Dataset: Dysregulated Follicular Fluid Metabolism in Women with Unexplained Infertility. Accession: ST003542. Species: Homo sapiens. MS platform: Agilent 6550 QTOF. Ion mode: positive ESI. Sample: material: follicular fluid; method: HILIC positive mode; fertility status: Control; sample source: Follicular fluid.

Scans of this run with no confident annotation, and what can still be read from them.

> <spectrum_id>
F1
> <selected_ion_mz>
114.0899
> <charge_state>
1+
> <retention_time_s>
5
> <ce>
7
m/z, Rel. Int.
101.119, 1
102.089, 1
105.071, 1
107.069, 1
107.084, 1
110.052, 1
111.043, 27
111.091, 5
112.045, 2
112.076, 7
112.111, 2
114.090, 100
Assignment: Ion formula C6H12NO+; adduct and structure open. May be an in-source fragment.

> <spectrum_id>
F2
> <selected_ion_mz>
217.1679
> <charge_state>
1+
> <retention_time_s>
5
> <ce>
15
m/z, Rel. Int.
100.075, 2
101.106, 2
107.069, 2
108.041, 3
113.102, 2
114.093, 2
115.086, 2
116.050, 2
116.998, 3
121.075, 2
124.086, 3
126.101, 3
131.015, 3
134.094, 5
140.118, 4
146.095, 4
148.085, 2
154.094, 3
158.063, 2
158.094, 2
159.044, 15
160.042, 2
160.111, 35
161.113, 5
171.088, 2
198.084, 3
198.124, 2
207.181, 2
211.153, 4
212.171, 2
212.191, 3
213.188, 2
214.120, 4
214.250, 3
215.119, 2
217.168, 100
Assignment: Tentative composition C14H21N2+.
Fragment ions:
m/z 101.106 C5H13N2+ loss of C9H8
m/z 121.075 C7H9N2+ loss of C7H12
m/z 134.094 C9H12N+ loss of C5H9N
m/z 146.095 C10H12N+ loss of C4H9N
m/z 160.111 C11H14N+ loss of C3H7N
m/z 217.168 C14H21N2+ precursor

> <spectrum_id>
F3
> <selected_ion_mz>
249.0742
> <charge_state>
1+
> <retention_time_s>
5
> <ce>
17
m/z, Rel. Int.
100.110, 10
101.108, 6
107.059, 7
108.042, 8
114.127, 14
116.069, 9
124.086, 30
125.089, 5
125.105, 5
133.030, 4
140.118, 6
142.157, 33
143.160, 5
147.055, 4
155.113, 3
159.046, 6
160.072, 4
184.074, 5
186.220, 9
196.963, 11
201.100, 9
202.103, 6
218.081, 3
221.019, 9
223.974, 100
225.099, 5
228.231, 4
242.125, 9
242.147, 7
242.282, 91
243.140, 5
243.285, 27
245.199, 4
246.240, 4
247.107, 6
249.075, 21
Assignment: By mass alone: 124.086 C6H10N3+, 116.069 C5H10NO2+, 107.059 C6H7N2+.

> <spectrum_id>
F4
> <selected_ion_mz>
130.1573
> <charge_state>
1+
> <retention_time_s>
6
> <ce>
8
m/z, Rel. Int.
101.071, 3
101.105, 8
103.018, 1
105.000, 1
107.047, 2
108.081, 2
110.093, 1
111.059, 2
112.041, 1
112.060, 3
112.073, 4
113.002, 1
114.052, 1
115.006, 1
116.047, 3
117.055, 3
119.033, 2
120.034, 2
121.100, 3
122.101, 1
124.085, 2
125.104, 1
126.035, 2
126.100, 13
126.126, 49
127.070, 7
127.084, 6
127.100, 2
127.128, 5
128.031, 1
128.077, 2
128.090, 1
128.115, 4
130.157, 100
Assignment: No annotation.

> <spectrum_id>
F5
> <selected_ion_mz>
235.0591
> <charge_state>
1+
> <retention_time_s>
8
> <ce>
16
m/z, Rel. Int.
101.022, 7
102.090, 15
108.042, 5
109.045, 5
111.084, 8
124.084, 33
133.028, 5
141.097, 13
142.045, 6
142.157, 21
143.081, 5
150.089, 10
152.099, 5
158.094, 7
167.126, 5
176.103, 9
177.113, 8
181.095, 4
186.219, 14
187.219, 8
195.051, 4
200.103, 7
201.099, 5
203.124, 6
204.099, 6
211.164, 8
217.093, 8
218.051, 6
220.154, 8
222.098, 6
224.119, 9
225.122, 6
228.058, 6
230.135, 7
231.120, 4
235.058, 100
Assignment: By mass alone: 101.022 C4H5O3+.

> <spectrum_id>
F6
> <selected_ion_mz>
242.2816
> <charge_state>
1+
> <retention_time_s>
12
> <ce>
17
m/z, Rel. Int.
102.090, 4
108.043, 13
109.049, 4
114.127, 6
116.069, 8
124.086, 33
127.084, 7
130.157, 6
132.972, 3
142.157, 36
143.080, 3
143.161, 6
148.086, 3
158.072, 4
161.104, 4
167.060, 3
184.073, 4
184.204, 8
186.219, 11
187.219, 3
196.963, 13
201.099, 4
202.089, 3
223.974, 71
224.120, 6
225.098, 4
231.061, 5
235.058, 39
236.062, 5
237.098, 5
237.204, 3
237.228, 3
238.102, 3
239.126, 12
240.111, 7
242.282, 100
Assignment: Tentative composition C16H36N+.

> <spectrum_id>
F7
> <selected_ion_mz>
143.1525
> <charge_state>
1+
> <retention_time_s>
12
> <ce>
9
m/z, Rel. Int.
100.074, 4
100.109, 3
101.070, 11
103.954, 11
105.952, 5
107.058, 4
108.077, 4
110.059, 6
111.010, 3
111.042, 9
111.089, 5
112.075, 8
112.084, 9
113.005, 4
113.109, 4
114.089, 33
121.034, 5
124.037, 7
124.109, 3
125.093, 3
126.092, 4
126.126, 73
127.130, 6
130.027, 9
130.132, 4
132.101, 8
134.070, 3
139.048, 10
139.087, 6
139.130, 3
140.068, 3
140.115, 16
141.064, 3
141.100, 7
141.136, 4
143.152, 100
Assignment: Mass differences fit NH3 to 126.126. By mass alone: 126.126 C8H16N+.

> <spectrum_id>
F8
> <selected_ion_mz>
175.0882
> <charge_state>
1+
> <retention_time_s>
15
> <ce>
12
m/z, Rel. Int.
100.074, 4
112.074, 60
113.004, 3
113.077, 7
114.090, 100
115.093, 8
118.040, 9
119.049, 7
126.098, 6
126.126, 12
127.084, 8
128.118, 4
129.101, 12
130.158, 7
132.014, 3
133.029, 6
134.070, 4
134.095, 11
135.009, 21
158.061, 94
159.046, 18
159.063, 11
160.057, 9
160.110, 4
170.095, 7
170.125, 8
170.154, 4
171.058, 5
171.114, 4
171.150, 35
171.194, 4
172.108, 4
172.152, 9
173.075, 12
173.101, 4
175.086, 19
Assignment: Mass differences fit NH3 to 158.061. Candidate ion formulas, none certain: C7H15N2OS+ 0.29.

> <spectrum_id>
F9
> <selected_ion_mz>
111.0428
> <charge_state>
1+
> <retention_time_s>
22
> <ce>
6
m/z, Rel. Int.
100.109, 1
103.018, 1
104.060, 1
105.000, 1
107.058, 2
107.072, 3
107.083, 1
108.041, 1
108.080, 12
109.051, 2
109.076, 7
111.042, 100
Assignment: Unassigned.

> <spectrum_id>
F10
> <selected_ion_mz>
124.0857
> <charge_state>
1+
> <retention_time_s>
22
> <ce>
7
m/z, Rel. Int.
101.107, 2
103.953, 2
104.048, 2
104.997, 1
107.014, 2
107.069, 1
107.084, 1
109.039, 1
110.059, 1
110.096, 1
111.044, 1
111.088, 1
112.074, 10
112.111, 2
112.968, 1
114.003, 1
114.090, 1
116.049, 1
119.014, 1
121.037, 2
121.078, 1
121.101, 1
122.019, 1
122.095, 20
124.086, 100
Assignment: Tentative composition C6H10N3+. Another ion of the same compound would help confirm this.

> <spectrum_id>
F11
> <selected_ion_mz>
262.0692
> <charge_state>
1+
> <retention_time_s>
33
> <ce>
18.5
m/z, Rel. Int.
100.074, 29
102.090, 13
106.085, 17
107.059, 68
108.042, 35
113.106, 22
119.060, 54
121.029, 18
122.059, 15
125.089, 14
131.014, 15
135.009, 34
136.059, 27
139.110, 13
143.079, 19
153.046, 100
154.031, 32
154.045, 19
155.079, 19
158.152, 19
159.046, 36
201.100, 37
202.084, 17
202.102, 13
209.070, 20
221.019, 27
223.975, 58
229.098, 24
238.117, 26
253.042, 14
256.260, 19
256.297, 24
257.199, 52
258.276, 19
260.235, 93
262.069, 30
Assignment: By mass alone: 143.079 C6H11N2O2+, 122.059 C7H8NO+, 113.106 C6H13N2+, 107.059 C6H7N2+, 106.085 C4H12NO2+.

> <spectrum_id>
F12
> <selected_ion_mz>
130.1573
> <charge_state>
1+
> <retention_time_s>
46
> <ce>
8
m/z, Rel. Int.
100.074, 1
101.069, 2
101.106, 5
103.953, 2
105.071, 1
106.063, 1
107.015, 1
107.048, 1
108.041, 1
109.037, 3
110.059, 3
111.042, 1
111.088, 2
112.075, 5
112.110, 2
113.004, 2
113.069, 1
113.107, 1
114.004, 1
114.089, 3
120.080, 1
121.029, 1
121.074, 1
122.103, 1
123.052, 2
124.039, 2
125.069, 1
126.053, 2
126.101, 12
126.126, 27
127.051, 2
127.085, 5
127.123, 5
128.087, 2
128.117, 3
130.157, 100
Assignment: No annotation.

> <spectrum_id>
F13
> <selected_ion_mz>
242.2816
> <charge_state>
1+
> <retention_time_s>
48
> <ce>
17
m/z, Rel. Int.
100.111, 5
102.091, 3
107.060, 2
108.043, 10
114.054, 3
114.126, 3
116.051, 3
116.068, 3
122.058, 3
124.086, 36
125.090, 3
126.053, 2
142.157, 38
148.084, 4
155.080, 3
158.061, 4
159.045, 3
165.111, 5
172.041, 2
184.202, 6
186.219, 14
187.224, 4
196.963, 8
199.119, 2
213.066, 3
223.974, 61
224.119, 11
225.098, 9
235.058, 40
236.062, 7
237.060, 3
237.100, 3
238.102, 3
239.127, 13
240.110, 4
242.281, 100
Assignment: Tentative composition C16H36N+.

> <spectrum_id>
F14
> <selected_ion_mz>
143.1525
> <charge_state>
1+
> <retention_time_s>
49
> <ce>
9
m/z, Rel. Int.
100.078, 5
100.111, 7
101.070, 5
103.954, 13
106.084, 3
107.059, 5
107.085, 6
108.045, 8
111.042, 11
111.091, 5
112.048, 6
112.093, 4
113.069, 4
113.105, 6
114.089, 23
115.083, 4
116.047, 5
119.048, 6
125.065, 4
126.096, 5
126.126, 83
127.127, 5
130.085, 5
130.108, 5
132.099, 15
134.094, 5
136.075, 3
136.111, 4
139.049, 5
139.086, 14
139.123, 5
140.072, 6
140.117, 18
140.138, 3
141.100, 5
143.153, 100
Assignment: Mass differences fit NH3 to 126.126. By mass alone: 100.111 C6H14N+.

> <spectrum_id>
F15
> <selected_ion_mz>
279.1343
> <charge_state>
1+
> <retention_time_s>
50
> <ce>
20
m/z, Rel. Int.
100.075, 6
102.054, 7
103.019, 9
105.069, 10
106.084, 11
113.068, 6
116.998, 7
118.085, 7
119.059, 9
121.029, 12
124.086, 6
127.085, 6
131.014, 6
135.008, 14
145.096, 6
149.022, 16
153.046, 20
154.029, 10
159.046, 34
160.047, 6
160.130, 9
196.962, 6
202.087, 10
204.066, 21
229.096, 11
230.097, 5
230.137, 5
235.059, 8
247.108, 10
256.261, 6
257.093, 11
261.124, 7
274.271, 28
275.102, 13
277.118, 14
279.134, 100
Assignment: Mass differences fit H2O to 261.124, CH4O to 247.108. By mass alone: 145.096 C6H13N2O2+, 119.059 C7H7N2+, 118.085 C5H12NO2+, 105.069 C8H9+, 102.054 C4H8NO2+.

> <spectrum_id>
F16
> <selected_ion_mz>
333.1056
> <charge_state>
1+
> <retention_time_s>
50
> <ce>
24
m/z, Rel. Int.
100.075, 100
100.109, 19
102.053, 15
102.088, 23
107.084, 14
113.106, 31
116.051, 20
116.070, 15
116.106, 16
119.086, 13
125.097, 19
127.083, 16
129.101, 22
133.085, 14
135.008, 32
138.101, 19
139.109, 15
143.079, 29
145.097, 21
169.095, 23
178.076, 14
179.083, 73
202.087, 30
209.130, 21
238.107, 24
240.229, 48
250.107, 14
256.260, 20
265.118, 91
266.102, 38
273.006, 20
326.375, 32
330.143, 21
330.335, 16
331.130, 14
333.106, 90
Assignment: By mass alone: 138.101 C7H12N3+, 133.085 C6H13O3+, 116.106 C6H14NO+, 116.070 C5H10NO2+, 113.106 C6H13N2+, 107.084 C8H11+.
